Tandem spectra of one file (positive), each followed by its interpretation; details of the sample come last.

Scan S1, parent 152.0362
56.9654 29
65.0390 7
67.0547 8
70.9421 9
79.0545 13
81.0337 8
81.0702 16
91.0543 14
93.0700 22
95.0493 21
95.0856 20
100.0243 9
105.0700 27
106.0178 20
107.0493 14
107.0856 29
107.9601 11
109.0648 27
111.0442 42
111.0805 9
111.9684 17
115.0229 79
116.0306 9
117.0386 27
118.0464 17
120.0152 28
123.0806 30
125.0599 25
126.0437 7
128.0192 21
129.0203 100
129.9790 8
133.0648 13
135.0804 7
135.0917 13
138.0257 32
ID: Small ions: 65.0390 C5H5+. Retention 1.1 min.

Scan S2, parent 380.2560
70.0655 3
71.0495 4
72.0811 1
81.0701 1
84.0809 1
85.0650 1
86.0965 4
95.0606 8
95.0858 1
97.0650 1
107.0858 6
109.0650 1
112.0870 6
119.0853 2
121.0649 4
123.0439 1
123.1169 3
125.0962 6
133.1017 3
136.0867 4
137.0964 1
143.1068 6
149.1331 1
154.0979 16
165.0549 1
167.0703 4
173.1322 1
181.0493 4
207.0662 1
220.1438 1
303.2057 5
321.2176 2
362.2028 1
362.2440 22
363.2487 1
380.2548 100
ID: Small ions: 173.1322 C13H17+, 149.1331 C11H17+, 136.0867 C7H10N3+, 123.1169 C9H15+, 119.0853 C9H11+, 107.0858 C8H11+, 95.0858 C7H11+, 95.0606 C5H7N2+, 86.0965 C5H12N+, 84.0809 C5H10N+, 81.0701 C6H9+, 70.0655 C4H8N+. Tentative formulas, best first: C20H34N3O4+, score 0.39. Retention 2.0 min.

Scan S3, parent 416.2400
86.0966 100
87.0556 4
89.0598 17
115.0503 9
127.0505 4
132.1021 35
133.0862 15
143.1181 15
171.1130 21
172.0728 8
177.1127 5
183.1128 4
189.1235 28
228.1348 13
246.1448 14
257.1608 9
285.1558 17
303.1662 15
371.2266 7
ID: Ion formula probably C19H34N3O7+. This ion alone may not settle the call. Estimated probability 0.57. Retention 2.0 min.
Peak formulas, by exact mass: 86.0966: C5H12N+; 89.0598: C4H9O2+; 115.0503: C4H7N2O2+; 132.1021: C6H14NO2+; 143.1181: C7H15N2O+; 171.1130: C8H15N2O2+; 172.0728: C6H10N3O3+; 177.1127: C8H17O4+; 189.1235: C8H17N2O3+; 228.1348: C10H18N3O3+ loss of C9H16O4; 246.1448: C10H20N3O4+ loss of C9H14O3; 285.1558: C14H23NO5+•

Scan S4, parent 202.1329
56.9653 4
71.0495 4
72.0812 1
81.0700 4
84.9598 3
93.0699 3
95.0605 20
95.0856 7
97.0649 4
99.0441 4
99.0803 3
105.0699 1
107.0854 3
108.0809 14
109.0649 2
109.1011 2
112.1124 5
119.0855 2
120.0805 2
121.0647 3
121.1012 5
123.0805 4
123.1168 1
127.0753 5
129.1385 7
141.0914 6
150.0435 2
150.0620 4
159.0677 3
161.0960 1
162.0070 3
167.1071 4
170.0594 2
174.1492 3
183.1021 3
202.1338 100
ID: Small ions: 129.1385 C7H17N2+, 123.1168 C9H15+, 120.0805 C8H10N+, 119.0855 C9H11+, 112.1124 C7H14N+, 109.1011 C8H13+, 108.0809 C7H10N+, 107.0854 C8H11+, 105.0699 C8H9+, 95.0856 C7H11+, 95.0605 C5H7N2+, 93.0699 C7H9+, 81.0700 C6H9+, 72.0812 C4H10N+. Retention 2.1 min.

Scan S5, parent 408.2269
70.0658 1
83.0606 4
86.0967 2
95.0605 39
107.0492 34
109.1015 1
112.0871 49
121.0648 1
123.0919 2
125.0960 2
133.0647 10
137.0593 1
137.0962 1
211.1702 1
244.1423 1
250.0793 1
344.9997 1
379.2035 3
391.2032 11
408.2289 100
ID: Ion formula probably C24H30N3O3+. Estimated probability 0.59. Retention 2.2 min.
Peak formulas, by exact mass: 83.0606: C4H7N2+; 95.0605: C5H7N2+; 107.0492: C7H7O+; 112.0871: C5H10N3+; 133.0647: C9H9O+; 379.2035: C23H27N2O3+ loss of CH3N; 391.2032: C24H27N2O3+ loss of NH3; 408.2289: C24H30N3O3+ precursor

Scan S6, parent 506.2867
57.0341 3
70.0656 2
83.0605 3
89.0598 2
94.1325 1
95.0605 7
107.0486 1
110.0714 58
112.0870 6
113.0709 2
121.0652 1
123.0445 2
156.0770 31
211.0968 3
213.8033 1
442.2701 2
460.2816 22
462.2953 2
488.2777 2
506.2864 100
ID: Ion C26H40N3O7+, likely [M+H]+ of C26H39N3O7; structure open. Estimated probability 0.85. Retention 2.2 min.
Peak formulas, by exact mass: 57.0341: C3H5O+; 83.0605: C4H7N2+; 95.0605: C5H7N2+; 110.0714: C5H8N3+; 112.0870: C5H10N3+; 156.0770: C6H10N3O2+; 211.0968: C11H15O4+; 460.2816: C25H38N3O5+ loss of CH2O2; 506.2864: C26H40N3O7+ precursor

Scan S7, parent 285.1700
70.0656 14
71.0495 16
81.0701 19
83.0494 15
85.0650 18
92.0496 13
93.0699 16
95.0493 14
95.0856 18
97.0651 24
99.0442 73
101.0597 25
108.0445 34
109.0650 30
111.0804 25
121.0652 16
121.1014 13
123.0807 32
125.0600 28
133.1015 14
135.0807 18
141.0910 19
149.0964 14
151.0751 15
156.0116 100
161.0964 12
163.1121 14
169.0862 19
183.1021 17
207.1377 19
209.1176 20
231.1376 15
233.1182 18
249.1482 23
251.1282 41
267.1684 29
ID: Losses from the precursor: 2 H2O to 249.1482, 3 H2O to 231.1376. Small ions: 95.0856 C7H11+, 93.0699 C7H9+, 92.0496 C6H6N+, 81.0701 C6H9+, 70.0656 C4H8N+. Retention 2.6 min.

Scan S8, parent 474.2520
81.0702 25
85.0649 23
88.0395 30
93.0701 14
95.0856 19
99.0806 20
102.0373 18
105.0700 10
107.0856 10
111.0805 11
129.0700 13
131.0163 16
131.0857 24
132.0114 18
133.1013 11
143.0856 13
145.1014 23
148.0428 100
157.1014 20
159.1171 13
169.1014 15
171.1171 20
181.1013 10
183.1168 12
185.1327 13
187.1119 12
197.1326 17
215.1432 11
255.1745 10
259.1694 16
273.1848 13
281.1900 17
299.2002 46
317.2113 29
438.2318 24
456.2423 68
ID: Ion C23H40NO7S+, likely [M+H]+ of C23H39NO7S; structure open. Estimated probability 0.80. Retention 2.6 min.
Peak formulas, by exact mass: 81.0702: C6H9+; 85.0649: C5H9O+; 88.0395: C3H6NO2+; 93.0701: C7H9+; 95.0856: C7H11+; 99.0806: C6H11O+; 102.0373: C4H8NS+; 105.0700: C8H9+; 107.0856: C8H11+; 111.0805: C7H11O+; 129.0700: C10H9+; 131.0163: C5H7O2S+; 131.0857: C10H11+; 132.0114: C4H6NO2S+; 143.0856: C11H11+; 145.1014: C11H13+; 148.0428: C5H10NO2S+; 157.1014: C12H13+; 159.1171: C12H15+; 169.1014: C13H13+; 171.1171: C13H15+; 181.1013: C14H13+; 183.1168: C14H15+; 185.1327: C14H17+; 187.1119: C13H15O+; 197.1326: C15H17+; 215.1432: C15H19O+; 255.1745: C18H23O+; 259.1694: C17H23O2+; 273.1848: C18H25O2+; 281.1900: C20H25O+ loss of C3H15NO6S; 299.2002: C20H27O2+ loss of C3H13NO5S; 317.2113: C20H29O3+ loss of C3H11NO4S; 438.2318: C23H36NO5S+ loss of 2 H2O; 456.2423: C23H38NO6S+ loss of H2O

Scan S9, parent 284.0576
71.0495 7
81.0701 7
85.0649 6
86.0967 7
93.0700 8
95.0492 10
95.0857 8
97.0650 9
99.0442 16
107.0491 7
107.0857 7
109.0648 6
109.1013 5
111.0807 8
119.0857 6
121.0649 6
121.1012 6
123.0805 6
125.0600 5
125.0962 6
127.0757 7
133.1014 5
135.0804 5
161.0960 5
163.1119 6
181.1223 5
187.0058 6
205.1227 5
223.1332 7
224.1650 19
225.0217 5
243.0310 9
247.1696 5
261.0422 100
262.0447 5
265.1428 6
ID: Small ions: 119.0857 C9H11+, 109.1013 C8H13+, 107.0857 C8H11+, 95.0857 C7H11+, 93.0700 C7H9+, 81.0701 C6H9+. Retention 2.8 min.

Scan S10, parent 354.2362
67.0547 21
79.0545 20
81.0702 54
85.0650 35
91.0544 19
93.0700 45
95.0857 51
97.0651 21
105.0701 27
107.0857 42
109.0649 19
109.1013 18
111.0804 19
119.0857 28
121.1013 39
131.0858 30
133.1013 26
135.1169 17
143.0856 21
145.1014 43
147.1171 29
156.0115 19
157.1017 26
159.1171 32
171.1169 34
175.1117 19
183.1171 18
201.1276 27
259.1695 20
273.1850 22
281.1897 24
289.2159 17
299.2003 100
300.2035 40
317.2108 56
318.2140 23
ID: Small ions: 147.1171 C11H15+, 145.1014 C11H13+, 143.0856 C11H11+, 135.1169 C10H15+, 131.0858 C10H11+, 119.0857 C9H11+, 109.1013 C8H13+, 107.0857 C8H11+, 105.0701 C8H9+, 95.0857 C7H11+, 93.0700 C7H9+, 91.0544 C7H7+, 81.0702 C6H9+, 79.0545 C6H7+, 67.0547 C5H7+. Retention 3.0 min.

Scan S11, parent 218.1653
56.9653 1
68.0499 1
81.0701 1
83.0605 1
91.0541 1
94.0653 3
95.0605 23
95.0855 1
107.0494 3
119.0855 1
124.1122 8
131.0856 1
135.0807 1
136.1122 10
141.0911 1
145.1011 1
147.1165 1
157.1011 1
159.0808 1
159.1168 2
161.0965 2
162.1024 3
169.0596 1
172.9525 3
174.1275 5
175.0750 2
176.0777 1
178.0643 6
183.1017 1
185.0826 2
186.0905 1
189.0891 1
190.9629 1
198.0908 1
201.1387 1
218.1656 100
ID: Ion C13H20N3+, likely [M+H]+ of C13H19N3; structure open. Estimated probability 0.85. Retention 3.1 min.
Peak formulas, by exact mass: 68.0499: C4H6N+ loss of C9H14N2; 81.0701: C6H9+ loss of C7H11N3; 83.0605: C4H7N2+ loss of C9H13N; 94.0653: C6H8N+ loss of C7H12N2; 95.0605: C5H7N2+ loss of C8H13N; 95.0855: C7H11+ loss of C6H9N3; 119.0855: C9H11+ loss of C4H9N3; 124.1122: C8H14N+ loss of C5H6N2; 131.0856: C10H11+ loss of C3H9N3; 136.1122: C9H14N+ loss of C4H6N2; 145.1011: C11H13+ loss of C2H7N3; 159.1168: C12H15+ loss of CH5N3; 162.1024: C9H12N3+ loss of C4H8; 174.1275: C12H16N+ loss of CH4N2; 201.1387: C13H17N2+ loss of NH3; 218.1656: C13H20N3+ precursor

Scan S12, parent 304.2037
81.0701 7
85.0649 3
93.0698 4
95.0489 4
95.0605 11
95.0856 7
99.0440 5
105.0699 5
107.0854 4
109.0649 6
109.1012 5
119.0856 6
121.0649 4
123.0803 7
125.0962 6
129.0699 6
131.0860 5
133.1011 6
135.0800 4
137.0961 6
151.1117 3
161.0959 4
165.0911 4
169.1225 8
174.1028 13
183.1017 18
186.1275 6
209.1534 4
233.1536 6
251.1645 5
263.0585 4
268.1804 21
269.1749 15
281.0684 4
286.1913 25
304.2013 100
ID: Small ions: 131.0860 C10H11+, 129.0699 C10H9+, 119.0856 C9H11+, 109.1012 C8H13+, 107.0854 C8H11+, 105.0699 C8H9+, 95.0856 C7H11+, 95.0605 C5H7N2+, 93.0698 C7H9+, 81.0701 C6H9+. Retention 3.2 min.

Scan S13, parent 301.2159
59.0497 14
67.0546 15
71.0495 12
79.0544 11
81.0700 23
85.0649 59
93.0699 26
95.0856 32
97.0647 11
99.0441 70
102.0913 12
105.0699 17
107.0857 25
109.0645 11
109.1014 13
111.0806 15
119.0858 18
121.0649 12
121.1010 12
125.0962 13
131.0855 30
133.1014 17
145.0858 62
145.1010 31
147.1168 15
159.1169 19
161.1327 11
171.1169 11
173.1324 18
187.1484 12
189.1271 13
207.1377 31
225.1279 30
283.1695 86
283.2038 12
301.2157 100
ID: Composition C20H29O2+; not identified further. Estimated probability 0.98. Retention 3.4 min.
Peak formulas, by exact mass: 59.0497: C3H7O+; 67.0546: C5H7+; 71.0495: C4H7O+; 79.0544: C6H7+; 81.0700: C6H9+; 85.0649: C5H9O+; 93.0699: C7H9+; 95.0856: C7H11+; 97.0647: C6H9O+; 99.0441: C5H7O2+; 105.0699: C8H9+ loss of C12H20O2; 107.0857: C8H11+ loss of C12H18O2; 109.0645: C7H9O+ loss of C13H20O; 109.1014: C8H13+ loss of C12H16O2; 111.0806: C7H11O+ loss of C13H18O; 119.0858: C9H11+ loss of C11H18O2; 121.0649: C8H9O+ loss of C12H20O; 131.0855: C10H11+ loss of C10H18O2; 145.1010: C11H13+ loss of C9H16O2; 147.1168: C11H15+ loss of C9H14O2; 159.1169: C12H15+ loss of C8H14O2; 161.1327: C12H17+ loss of C8H12O2; 171.1169: C13H15+ loss of C7H14O2; 173.1324: C13H17+ loss of C7H12O2; 187.1484: C14H19+ loss of C6H10O2; 189.1271: C13H17O+ loss of C7H12O; 207.1377: C13H19O2+ loss of C7H10; 301.2157: C20H29O2+ precursor

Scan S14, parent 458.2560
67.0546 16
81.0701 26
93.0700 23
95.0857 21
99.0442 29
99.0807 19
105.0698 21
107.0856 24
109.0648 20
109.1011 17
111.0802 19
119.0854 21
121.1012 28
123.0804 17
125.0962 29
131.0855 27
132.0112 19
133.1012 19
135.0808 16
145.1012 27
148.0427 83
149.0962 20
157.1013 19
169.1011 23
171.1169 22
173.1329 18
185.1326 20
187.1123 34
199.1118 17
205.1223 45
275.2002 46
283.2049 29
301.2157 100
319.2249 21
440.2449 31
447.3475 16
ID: Ion C23H40NO6S+, likely [M+H]+ of C23H39NO6S; structure open. Estimated probability 0.80. Retention 3.5 min.
Peak formulas, by exact mass: 67.0546: C5H7+; 81.0701: C6H9+; 93.0700: C7H9+; 95.0857: C7H11+; 99.0442: C5H7O2+; 99.0807: C6H11O+; 105.0698: C8H9+; 107.0856: C8H11+; 109.0648: C7H9O+; 109.1011: C8H13+; 111.0802: C7H11O+; 119.0854: C9H11+; 131.0855: C10H11+; 132.0112: C4H6NO2S+; 135.0808: C9H11O+; 145.1012: C11H13+; 148.0427: C5H10NO2S+; 149.0962: C10H13O+; 157.1013: C12H13+; 169.1011: C13H13+; 171.1169: C13H15+; 173.1329: C13H17+; 185.1326: C14H17+; 187.1123: C13H15O+; 199.1118: C14H15O+; 205.1223: C13H17O2+; 275.2002: C18H27O2+ loss of C5H13NO4S; 283.2049: C20H27O+ loss of C3H13NO5S; 301.2157: C20H29O2+ loss of C3H11NO4S; 319.2249: C20H31O3+ loss of C3H9NO3S; 440.2449: C23H38NO5S+ loss of H2O
Ranked candidates for C23H39NO6S [M+H]+: eLTB3, CCCCCC=CCC(O)CC=CC=CC(SCC(N)C(=O)O)C(O)CCCC(=O)O (10%); other (90%)

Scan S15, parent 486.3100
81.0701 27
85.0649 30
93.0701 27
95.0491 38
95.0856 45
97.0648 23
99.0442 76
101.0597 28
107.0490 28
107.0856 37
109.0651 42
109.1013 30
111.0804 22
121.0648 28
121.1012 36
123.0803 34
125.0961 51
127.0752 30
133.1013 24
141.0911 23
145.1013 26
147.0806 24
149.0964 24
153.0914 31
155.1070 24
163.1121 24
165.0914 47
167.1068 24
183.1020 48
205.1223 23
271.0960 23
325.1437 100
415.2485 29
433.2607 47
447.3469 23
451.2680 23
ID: Small ions: 145.1013 C11H13+, 109.1013 C8H13+, 107.0856 C8H11+, 95.0856 C7H11+, 93.0701 C7H9+, 81.0701 C6H9+. Retention 3.7 min.

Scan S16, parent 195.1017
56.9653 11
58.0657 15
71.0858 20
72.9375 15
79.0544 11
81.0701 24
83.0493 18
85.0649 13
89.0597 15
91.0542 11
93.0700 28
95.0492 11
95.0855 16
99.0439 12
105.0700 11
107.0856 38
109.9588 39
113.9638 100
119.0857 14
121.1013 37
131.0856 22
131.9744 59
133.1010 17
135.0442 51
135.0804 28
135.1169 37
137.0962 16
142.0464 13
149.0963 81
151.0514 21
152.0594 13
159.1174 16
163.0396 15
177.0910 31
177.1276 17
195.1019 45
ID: Composition C11H15O3+; not identified further. Estimated probability 0.99. Retention 3.7 min.
Peak formulas, by exact mass: 71.0858: C5H11+ loss of C6H4O3; 79.0544: C6H7+ loss of C5H8O3; 81.0701: C6H9+ loss of C5H6O3; 83.0493: C5H7O+ loss of C6H8O2; 85.0649: C5H9O+ loss of C6H6O2; 91.0542: C7H7+ loss of C4H8O3; 93.0700: C7H9+ loss of C4H6O3; 95.0492: C6H7O+ loss of C5H8O2; 95.0855: C7H11+ loss of C4H4O3; 99.0439: C5H7O2+ loss of C6H8O; 105.0700: C8H9+ loss of C3H6O3; 107.0856: C8H11+ loss of C3H4O3; 119.0857: C9H11+ loss of C2H4O3; 131.0856: C10H11+ loss of CH2O2 + H2O; 135.0442: C8H7O2+ loss of C3H8O; 135.0804: C9H11O+ loss of C2H4O2; 137.0962: C9H13O+ loss of C2H2O2; 149.0963: C10H13O+ loss of CH2O2; 177.0910: C11H13O2+ loss of H2O; 195.1019: C11H15O3+ precursor

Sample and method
Sample origin: Homo sapiens
Mass spectrometer: Q Exactive
Material: vagina
Method: C18 positive ESI, Q Exactive
Clinical group: healthy
Extract: ethanol-water (9:1)
Project: Amerindians UrbanizationGradient
